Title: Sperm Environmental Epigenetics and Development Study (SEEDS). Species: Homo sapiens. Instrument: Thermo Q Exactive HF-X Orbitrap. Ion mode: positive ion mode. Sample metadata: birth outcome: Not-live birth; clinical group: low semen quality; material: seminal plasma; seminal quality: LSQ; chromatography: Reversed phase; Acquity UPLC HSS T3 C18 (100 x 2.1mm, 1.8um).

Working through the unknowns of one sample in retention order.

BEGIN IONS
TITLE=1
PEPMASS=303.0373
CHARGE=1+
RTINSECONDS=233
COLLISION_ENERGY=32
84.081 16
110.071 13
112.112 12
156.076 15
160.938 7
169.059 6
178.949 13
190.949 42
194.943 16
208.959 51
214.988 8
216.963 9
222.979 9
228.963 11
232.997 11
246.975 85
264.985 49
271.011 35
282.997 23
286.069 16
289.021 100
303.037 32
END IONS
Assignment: Formula candidates: C10H12N2O7P+ (49% of fragment height). Mass differences fit CH4O to 271.011, C4H8 to 246.975. Fragments with one fitting formula: 110.071 C5H8N3+, 84.081 C5H10N+.

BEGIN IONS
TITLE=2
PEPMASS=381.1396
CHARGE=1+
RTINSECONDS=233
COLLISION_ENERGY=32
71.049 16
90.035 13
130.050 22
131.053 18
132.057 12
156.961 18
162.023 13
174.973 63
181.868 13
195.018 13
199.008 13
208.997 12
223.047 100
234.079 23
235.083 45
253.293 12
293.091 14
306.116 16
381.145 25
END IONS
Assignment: Mass differences fit C6H10O4 to 235.083. Fragments with one fitting formula: 130.050 C5H8NO3+, 71.049 C4H7O+.

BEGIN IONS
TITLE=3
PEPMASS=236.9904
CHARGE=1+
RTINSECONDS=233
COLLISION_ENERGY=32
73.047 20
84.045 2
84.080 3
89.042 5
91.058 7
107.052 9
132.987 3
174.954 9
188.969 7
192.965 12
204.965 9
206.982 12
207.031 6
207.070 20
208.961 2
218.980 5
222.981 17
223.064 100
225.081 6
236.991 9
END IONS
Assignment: Reads as siloxane background ion. Confidence 0.95. The spectrum may be mixed.

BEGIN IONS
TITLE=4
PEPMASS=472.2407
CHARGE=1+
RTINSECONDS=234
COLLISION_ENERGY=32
56.050 6 C3H6N+
70.065 82 C4H8N+
71.069 8
74.060 12 C3H8NO+
84.044 20 C4H6NO+
84.081 24 C5H10N+
86.097 21 C5H12N+
101.071 26 C4H9N2O+
102.056 5 C4H8NO2+
105.066 11 C3H9N2O2+
110.072 29 C5H8N3+
129.068 5
129.102 46 C6H13N2O+
130.086 5 C6H12NO2+
139.087 5 C7H11N2O+
142.122 9
143.119 6
157.097 8 C7H13N2O2+
185.092 5 C8H13N2O3+
187.144 100 C9H19N2O2+
187.182 5
188.147 20
215.140 10 C10H19N2O3+
216.096 8
222.123 6
240.135 16 C11H18N3O3+
355.160 15
400.195 19 C17H28N4O7+•
END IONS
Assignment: C20H34N5O8+; most likely C20H33N5O8 as [M+H]+. No structure assigned. This scan alone may not settle the call. Confidence 0.77. The spectrum may be mixed.
Ranked candidates for C20H35N5O9 [M+H-H2O]+: CC(C)C(NC(=O)C(CC(=O)O)NC(=O)C(CCCCN)NC(=O)C(N)CCC(=O)O)C(=O)O (in silico): 0.14; other: 0.86

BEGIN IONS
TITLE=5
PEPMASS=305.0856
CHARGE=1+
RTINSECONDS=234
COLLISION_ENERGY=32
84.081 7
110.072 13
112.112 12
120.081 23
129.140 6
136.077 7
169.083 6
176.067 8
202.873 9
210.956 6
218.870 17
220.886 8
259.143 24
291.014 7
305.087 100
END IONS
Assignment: The ion is C11H14N4NaO5+. Another ion of the same compound would help confirm this.

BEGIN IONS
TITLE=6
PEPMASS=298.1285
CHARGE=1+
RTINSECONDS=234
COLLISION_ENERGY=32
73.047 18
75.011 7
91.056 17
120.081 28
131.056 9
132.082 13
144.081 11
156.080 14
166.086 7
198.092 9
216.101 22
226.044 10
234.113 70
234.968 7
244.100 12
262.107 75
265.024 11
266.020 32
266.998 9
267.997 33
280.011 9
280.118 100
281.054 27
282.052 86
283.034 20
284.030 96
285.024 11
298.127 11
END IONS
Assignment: Tentative composition C14H20NO6+. The spectrum may be mixed.

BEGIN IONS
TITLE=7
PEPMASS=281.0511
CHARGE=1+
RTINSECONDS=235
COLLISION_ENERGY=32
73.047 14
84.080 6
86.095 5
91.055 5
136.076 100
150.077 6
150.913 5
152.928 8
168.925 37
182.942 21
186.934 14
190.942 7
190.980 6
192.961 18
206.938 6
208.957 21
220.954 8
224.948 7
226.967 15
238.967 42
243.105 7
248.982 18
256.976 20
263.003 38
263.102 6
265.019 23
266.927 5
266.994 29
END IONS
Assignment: Reads as inorganic or metal-containing ion. Confidence 0.80. The spectrum may be mixed.

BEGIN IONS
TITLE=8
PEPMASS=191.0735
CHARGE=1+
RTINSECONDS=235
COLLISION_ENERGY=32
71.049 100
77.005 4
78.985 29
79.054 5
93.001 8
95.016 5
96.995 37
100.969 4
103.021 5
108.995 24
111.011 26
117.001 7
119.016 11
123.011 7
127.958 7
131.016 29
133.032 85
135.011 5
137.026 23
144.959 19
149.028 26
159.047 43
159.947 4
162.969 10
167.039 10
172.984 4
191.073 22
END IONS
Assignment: Mass differences fit CH4O to 159.047, C3H6 to 149.028. Fragments with one fitting formula: 71.049 C4H7O+.

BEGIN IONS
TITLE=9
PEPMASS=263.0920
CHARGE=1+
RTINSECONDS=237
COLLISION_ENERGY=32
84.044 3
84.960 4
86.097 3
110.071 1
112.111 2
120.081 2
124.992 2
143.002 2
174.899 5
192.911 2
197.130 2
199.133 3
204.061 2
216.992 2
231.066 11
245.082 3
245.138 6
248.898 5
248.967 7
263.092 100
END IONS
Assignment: Mass differences fit H2O to 245.082, CH4O to 231.066. Fragments with one fitting formula: 120.081 C8H10N+, 110.071 C5H8N3+, 86.097 C5H12N+, 84.044 C4H6NO+.

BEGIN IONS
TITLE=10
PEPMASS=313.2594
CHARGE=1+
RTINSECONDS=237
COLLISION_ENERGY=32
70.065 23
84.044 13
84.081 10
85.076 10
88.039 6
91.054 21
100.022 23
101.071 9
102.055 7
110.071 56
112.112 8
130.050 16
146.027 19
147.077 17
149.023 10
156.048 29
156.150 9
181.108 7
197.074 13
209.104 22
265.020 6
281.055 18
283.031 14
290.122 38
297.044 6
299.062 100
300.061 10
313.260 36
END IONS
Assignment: Fragments with one fitting formula: 156.150 C8H18N3+, 112.112 C7H14N+, 110.071 C5H8N3+, 102.055 C4H8NO2+, 101.071 C4H9N2O+, 91.054 C7H7+, 88.039 C3H6NO2+, 85.076 C4H9N2+, 84.081 C5H10N+, 84.044 C4H6NO+, 70.065 C4H8N+. The spectrum may be mixed.

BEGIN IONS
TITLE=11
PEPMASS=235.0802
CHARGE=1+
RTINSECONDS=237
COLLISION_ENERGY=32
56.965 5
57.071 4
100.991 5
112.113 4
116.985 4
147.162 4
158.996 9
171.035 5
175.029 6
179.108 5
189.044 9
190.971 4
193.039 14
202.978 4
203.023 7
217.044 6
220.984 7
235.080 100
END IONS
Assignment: The ion is C8H12N4NaO3+. Another ion of the same compound would help confirm this.

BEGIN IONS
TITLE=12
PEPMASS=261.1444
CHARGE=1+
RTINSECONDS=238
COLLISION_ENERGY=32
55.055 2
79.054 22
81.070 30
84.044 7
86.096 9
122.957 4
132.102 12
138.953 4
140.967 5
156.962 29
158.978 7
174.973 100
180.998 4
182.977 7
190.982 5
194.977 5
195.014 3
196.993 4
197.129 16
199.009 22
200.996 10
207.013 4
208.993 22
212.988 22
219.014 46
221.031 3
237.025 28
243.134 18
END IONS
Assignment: The ion is C11H21N2O5+. This scan alone may not settle the call. Much of the strong signal is not assigned to this ion.

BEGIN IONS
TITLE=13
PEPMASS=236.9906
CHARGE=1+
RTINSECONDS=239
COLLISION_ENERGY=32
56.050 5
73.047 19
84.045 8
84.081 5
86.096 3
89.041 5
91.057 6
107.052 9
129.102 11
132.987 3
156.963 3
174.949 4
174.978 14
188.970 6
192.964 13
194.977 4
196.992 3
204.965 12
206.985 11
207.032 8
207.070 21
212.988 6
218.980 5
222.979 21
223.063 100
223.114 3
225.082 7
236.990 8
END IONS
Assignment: Reads as siloxane background ion. Confidence 0.95. The spectrum may be mixed.

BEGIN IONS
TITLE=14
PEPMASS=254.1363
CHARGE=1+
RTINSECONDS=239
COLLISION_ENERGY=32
66.084 15
195.063 100 C8H12NaO4+ (C3H9N lost)
240.935 17
249.789 17
254.139 33 C11H21NNaO4+ precursor
END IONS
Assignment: A weak lead: CAR 4:0, C11H21NO4, [M+Na]+. Confidence 0.52.

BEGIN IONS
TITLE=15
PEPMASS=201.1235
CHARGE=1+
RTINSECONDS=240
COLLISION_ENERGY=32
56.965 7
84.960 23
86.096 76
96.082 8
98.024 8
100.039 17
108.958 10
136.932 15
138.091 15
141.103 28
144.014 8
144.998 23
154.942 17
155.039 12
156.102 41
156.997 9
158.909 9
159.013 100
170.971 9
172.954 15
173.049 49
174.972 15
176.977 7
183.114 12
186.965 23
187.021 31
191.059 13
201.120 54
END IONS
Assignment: Mass differences fit CH3NO to 156.102. Fragments with one fitting formula: 156.102 C8H14NO2+, 141.103 C7H13N2O+, 138.091 C8H12NO+, 100.039 C4H6NO2+, 98.024 C4H4NO2+, 86.096 C5H12N+. The spectrum may be mixed.

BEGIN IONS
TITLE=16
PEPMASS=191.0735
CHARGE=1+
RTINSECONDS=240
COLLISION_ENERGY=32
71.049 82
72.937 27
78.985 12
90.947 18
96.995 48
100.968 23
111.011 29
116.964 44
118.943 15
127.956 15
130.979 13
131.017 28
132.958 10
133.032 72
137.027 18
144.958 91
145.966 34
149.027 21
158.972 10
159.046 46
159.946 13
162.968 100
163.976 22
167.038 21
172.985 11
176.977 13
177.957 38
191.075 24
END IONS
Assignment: Mass differences fit CH4O to 159.046, C3H6 to 149.027. Fragments with one fitting formula: 71.049 C4H7O+.

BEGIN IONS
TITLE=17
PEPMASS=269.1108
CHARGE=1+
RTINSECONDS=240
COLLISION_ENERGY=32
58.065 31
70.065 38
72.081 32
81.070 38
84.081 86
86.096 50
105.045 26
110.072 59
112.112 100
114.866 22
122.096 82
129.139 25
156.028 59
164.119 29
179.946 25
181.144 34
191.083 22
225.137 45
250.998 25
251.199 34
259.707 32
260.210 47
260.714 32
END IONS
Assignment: Formula candidates: C10H18N2NaO5+ (53% of fragment height). Fragments with one fitting formula: 129.139 C7H17N2+, 112.112 C7H14N+, 110.072 C5H8N3+, 105.045 C6H5N2+, 86.096 C5H12N+, 84.081 C5H10N+, 81.070 C6H9+, 72.081 C4H10N+, 70.065 C4H8N+, 58.065 C3H8N+. The spectrum may be mixed.

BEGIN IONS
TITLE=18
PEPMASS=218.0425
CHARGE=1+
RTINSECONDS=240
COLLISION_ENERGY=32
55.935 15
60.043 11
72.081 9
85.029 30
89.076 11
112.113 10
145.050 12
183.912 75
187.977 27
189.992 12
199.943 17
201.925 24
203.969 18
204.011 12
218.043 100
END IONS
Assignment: The ion is C9H9NNaO4+. Another ion of the same compound would help confirm this. Much of the strong signal is not assigned to this ion.

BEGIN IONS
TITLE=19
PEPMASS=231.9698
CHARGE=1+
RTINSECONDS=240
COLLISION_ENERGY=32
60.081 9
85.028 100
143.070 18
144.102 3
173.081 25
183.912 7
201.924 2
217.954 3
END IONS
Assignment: Reads as inorganic or metal-containing ion. This scan alone may not settle the call. Confidence 0.78. The spectrum may be mixed.
